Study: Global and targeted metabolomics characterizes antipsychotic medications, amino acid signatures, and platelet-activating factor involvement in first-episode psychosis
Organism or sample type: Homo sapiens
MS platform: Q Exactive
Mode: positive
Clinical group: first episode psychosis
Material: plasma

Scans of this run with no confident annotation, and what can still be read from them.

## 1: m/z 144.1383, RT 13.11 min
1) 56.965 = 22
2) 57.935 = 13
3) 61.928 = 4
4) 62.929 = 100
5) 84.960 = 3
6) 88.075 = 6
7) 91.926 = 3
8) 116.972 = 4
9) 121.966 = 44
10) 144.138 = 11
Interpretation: The ion is C8H18NO+. A better scan would help confirm this. Much of the strong signal is not assigned to this ion.

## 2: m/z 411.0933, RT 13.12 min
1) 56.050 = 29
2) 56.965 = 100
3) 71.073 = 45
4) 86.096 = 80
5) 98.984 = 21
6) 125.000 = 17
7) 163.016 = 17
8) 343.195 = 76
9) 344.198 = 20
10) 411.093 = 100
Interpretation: Small ions: 86.096 C5H12N+, 56.050 C3H6N+. No formula scored well. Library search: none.

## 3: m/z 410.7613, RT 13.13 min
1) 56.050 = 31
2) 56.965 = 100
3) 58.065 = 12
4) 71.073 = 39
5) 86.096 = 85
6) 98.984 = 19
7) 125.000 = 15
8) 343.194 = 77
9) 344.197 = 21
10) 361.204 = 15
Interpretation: Small ions: 86.096 C5H12N+, 58.065 C3H8N+, 56.050 C3H6N+. No formula scored well. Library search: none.

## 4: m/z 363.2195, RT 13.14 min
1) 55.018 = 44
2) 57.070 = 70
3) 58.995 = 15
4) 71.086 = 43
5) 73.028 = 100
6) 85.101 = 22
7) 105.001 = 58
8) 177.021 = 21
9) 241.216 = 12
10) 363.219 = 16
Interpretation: Best ion formula, uncertain: C18H35O5S+. Estimated probability 0.80.
Possible structures for C18H34O5S [M+H]+ (probability): 0.17 CCCCCCCCCCCCOC(=O)CCS(=O)CCC(=O)O (in silico); 0.83 other

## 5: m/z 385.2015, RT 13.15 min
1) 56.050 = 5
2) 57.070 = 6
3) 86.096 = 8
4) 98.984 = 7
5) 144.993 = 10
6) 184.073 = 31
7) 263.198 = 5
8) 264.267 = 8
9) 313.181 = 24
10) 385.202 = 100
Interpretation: Small ions: 86.096 C5H12N+, 57.070 C4H9+, 56.050 C3H6N+. No formula scored well. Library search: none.

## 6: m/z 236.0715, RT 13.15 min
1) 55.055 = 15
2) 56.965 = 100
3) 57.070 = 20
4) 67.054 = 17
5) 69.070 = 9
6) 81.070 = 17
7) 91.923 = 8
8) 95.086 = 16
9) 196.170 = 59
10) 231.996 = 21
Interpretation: Small ions: 81.070 C6H9+, 69.070 C5H9+, 67.054 C5H7+, 57.070 C4H9+, 55.055 C4H7+. No formula scored well. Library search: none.

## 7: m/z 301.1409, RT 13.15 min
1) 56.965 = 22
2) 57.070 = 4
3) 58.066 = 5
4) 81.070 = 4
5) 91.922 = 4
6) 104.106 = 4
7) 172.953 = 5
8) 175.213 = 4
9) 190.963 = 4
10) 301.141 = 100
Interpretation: Small ions: 104.106 C5H14NO+, 81.070 C6H9+, 58.066 C3H8N+, 57.070 C4H9+. Often a marker: 104.106 (choline); isomers are possible. No formula scored well. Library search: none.

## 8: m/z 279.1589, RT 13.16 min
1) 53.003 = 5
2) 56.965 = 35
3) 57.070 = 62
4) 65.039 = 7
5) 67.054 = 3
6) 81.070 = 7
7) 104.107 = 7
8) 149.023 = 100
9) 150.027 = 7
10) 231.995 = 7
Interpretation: Likely formula C16H22O4 ([M+H]+, ion C16H23O4+). Class: Benzene and substituted derivatives. Estimated probability 0.80.
Possible structures for C16H22O4 [M+H]+ (probability): 0.28 Dibutyl phthalate, CCCCOC(=O)c1ccccc1C(=O)OCCCC; 0.24 O=C1CCC2(CC1)OOC1(O2)C2CC3CC(C2)CC1C3; 0.12 Diisobutyl phthalate, CC(C)COC(=O)c1ccccc1C(=O)OCC(C)C; 0.05 Octyl hydrogen phthalate, CCCCCCCCOC(=O)c1ccccc1C(=O)O; 0.31 other

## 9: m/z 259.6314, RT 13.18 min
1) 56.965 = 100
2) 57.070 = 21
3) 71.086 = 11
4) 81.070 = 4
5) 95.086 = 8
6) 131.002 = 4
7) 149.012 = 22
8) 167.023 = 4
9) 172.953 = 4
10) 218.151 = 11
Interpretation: Small ions: 57.070 C4H9+. No formula scored well. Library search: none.

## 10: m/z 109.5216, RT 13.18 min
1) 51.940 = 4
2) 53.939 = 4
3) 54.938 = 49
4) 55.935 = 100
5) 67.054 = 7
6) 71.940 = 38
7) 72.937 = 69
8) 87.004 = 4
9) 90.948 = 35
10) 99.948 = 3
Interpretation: Likely inorganic or metal-containing ion. Estimated probability 0.80.

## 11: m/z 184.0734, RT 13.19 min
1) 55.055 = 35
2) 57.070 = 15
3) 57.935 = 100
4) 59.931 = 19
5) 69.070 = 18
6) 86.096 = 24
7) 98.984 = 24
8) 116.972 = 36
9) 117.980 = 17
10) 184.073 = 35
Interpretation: Mass differences fit H3PO4 to 86.096. The ion is C5H15NO4P+. A better scan would help confirm this.

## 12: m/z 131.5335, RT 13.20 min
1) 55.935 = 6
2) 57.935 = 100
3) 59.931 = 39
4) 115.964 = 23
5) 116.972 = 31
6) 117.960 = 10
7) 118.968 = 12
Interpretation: Likely inorganic or metal-containing ion. Estimated probability 0.80.

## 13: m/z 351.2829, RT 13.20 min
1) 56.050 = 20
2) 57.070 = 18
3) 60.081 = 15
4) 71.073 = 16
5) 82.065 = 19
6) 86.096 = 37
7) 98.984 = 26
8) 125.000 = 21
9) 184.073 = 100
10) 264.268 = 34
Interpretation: Small ions: 86.096 C5H12N+, 82.065 C5H8N+, 60.081 C3H10N+, 57.070 C4H9+, 56.050 C3H6N+. No formula scored well. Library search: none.

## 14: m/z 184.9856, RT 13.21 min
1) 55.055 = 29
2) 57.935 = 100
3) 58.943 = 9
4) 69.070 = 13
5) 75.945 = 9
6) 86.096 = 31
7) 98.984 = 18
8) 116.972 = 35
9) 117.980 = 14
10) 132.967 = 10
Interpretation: Likely inorganic or metal-containing ion. Estimated probability 0.80.

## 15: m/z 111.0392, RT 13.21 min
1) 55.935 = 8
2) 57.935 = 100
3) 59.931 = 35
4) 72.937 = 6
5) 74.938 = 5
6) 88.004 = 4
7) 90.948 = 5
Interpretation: Likely inorganic or metal-containing ion. Estimated probability 0.80.
